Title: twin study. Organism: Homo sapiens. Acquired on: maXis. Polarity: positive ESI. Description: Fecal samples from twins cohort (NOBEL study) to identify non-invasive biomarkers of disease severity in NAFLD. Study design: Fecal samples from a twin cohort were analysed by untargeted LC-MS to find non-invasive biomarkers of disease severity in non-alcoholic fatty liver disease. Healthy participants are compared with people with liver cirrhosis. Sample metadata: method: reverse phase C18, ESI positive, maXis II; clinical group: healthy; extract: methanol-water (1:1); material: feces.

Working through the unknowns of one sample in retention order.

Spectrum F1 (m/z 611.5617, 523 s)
strong (>30%): 265.2527 [C18H33O+] 283.2601 [C18H35O2+] 311.2931 [C20H39O2+]
medium (5-30%): 81.0690 [C6H9+] 83.0832 95.0846 [C7H11+] 97.1006 [C7H13+] 109.0946 135.1148 247.2409 [C18H31+] 248.2423 266.2549 284.2612 312.2955
Annotation?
Ion formula probably C38H75O5+. Confidence 0.58.

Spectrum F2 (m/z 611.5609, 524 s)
strong (>30%): 265.2515 [C18H33O+] 283.2589 311.2928 [C20H39O2+]
medium (5-30%): 81.0690 [C6H9+] 97.0635 [C6H9O+] 97.1011 [C7H13+] 125.0969 135.1127 139.1099 [C9H15O+] 181.1605 191.1794 [C14H23+] 247.2427 284.2646 312.2964
Best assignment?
Ion formula probably C38H75O5+. Confidence 0.58.

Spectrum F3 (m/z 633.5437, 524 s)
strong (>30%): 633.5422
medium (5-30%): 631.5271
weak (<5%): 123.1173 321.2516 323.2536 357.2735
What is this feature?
Ion formula probably C38H74NaO5+. A better scan would help confirm this.
